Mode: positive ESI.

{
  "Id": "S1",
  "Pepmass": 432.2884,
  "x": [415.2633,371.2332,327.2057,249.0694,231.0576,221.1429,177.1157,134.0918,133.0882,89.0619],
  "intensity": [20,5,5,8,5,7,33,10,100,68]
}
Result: Best ion formula, uncertain: C24H38N3O4+. This scan alone may not settle the call. Confidence 0.72. RT 179 s.
Annotated peaks: m/z 415.2633 C24H35N2O4+ (NH3 lost); m/z 371.2332 C22H31N2O3+ (C2H7NO lost); m/z 327.2057 C20H27N2O2+

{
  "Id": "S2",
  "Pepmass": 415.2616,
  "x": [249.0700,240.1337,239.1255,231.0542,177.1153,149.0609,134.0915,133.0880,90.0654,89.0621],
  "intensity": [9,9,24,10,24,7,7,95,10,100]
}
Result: Best ion formula, uncertain: C24H35N2O4+. This ion alone may not settle the call. Confidence 0.53. RT 180 s.
Annotated peaks: m/z 239.1255 C13H19O4+; m/z 149.0609 C9H9O2+

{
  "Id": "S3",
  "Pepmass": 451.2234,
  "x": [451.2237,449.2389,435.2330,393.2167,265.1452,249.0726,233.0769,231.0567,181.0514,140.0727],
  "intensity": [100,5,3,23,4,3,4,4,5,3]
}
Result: Fragments with one fitting formula: 140.0727 C7H10NO2+. Tentative formulas, best first: C22H37NaO6P+ 0.09. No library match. RT 183 s.

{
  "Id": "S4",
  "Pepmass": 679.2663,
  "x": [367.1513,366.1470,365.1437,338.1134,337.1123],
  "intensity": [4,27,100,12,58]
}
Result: Tentative formulas, best first: C33H43O15+ 0.15. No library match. RT 192 s.

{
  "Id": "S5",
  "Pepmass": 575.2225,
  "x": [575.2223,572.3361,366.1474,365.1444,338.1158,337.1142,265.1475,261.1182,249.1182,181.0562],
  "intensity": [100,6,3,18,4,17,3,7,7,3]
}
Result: Best ion formula, uncertain: C31H36NaO9+. This scan alone may not settle the call. RT 198 s.

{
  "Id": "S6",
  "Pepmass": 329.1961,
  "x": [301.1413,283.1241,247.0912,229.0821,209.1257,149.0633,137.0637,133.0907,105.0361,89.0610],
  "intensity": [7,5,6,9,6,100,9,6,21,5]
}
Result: The ion is C17H29O6+. This ion alone may not settle the call. Some main peaks are unassigned, so the spectrum may be mixed. RT 209 s.

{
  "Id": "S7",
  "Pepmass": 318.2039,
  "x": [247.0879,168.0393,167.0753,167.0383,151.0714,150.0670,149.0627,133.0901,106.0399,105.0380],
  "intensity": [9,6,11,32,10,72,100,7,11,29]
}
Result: The ion is C19H28NO3+. Some main peaks are unassigned, so the spectrum may be mixed. RT 210 s.

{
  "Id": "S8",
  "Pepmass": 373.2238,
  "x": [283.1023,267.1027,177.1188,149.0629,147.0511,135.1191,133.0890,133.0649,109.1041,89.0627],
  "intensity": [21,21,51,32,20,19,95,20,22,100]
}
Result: The ion is C19H33O7+. This scan alone may not settle the call. Some main peaks are unassigned, so the spectrum may be mixed. RT 217 s.

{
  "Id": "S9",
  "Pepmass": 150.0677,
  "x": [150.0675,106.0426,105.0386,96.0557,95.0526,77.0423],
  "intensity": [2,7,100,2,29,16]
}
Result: Best ion formula, uncertain: C7H8N3O+. This scan alone may not settle the call. Some main peaks are unassigned, so the spectrum may be mixed. RT 222 s.

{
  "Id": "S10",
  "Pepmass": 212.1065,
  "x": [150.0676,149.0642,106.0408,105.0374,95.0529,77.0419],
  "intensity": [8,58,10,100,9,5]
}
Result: Tentative formulas, best first: C6H18N3O3S+ 0.45. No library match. RT 222 s.

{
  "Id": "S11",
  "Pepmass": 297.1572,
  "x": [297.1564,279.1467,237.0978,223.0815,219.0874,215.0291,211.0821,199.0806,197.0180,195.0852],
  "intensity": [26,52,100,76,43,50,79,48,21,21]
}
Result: Ion C18H21N2O2+, likely [M+H]+ of C18H20N2O2; structure open. Some main peaks are unassigned, so the spectrum may be mixed. RT 225 s.

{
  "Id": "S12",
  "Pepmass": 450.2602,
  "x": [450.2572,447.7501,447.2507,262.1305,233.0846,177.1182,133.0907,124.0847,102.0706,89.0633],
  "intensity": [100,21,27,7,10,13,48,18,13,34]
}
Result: Best ion formula, uncertain: C21H37N3NaO6+. This ion alone may not settle the call. RT 229 s.

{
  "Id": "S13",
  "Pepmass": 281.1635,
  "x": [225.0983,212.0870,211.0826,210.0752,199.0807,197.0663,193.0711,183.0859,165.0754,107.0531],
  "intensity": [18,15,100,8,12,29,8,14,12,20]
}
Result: Tentative formulas, best first: C13H21N4O3+ 0.34. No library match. RT 248 s.

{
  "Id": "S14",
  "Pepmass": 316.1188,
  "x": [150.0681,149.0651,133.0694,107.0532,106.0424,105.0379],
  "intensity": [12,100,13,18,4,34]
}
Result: Tentative formulas, best first: C14H22NO5S+ 0.15. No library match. RT 248 s.

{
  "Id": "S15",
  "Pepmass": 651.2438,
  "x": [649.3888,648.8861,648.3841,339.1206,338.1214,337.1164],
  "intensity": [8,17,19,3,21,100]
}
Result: Best ion formula, uncertain: C34H36N4NaO8+. Confidence 0.64. RT 249 s.

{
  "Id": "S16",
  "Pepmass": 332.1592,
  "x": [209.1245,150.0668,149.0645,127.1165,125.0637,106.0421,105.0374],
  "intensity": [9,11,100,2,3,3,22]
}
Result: Best ion formula, uncertain: C16H27ClNO4+. This scan alone may not settle the call. Some main peaks are unassigned, so the spectrum may be mixed. RT 260 s.

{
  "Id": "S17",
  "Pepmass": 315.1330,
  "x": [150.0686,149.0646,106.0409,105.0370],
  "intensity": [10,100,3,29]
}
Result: Best ion formula, uncertain: C17H19N2O4+. This scan alone may not settle the call. Some main peaks are unassigned, so the spectrum may be mixed. RT 261 s.

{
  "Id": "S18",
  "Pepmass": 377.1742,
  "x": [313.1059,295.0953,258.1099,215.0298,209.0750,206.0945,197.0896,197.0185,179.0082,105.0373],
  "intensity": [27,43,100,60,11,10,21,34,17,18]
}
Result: Best ion formula, uncertain: C19H30KO5+. This ion alone may not settle the call. Some main peaks are unassigned, so the spectrum may be mixed. RT 277 s.

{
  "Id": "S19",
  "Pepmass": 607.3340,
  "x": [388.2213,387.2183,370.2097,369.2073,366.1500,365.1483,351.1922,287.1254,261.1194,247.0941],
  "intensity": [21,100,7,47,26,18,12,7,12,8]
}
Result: Tentative formulas, best first: C33H53O6P2+ 0.11. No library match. RT 281 s.

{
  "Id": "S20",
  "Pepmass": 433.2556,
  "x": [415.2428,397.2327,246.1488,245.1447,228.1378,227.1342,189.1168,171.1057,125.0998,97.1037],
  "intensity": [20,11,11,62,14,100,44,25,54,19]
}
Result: Mass differences fit H2O to 415.2428, 2 H2O to 397.2327. No confident formula. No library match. RT 292 s.

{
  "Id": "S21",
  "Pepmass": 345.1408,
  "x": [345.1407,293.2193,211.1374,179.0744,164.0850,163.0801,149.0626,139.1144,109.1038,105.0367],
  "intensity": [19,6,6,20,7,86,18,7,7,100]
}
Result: No confident formula. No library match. RT 299 s.

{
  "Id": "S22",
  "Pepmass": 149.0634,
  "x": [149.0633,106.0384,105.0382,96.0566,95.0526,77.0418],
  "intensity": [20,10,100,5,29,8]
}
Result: Tentative formulas, best first: C6H13O2S+ 0.09. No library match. RT 305 s.

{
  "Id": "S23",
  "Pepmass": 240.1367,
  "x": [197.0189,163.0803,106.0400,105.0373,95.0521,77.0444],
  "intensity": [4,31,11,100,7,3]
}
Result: Tentative formulas, best first: C8H22N3O3S+ 0.27. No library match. RT 306 s.

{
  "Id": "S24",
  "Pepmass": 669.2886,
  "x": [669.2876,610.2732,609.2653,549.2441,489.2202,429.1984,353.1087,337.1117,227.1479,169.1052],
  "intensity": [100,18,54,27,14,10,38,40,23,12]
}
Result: Mass differences fit C2H4O2 to 609.2653, C6H12O6 to 489.2202. No confident formula. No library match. RT 317 s.

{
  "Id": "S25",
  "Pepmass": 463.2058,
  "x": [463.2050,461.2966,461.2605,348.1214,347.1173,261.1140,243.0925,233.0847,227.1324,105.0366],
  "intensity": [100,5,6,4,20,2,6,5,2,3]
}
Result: No confident formula. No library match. RT 322 s.

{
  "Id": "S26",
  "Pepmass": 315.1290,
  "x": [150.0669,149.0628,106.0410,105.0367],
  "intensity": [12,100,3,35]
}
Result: Tentative formulas, best first: C16H19N4OS+ 0.31. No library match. RT 324 s.

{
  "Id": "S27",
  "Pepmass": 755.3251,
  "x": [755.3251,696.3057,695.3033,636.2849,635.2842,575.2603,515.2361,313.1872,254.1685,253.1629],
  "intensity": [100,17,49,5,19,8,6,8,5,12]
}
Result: Mass differences fit C2H4O2 to 695.3033, C6H12O6 to 575.2603. No confident formula. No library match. RT 330 s.

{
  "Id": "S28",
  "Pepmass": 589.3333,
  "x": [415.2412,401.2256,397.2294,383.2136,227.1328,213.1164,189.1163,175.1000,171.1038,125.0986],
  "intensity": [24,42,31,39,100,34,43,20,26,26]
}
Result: No confident formula. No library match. RT 338 s.

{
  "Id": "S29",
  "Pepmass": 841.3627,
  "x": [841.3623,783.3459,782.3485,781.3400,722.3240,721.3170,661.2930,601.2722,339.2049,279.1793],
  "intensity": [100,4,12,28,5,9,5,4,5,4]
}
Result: Mass differences fit C2H4O2 to 781.3400, C6H12O6 to 661.2930. No confident formula. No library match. RT 342 s.

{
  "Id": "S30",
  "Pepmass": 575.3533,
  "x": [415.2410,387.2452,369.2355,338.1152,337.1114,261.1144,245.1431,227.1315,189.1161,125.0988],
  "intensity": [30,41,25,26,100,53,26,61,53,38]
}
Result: Tentative formulas, best first: C32H51N2O5S+ 0.19. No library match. RT 343 s.

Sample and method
Species: Homo sapiens
Mass spectrometer: maXis
Preparation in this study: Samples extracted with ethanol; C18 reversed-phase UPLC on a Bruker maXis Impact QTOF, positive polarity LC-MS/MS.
Method: C18 RP-UPLC maXis Impact positive mode
Material: skin swab
Clinical group: healthy late preterm infant
Tags: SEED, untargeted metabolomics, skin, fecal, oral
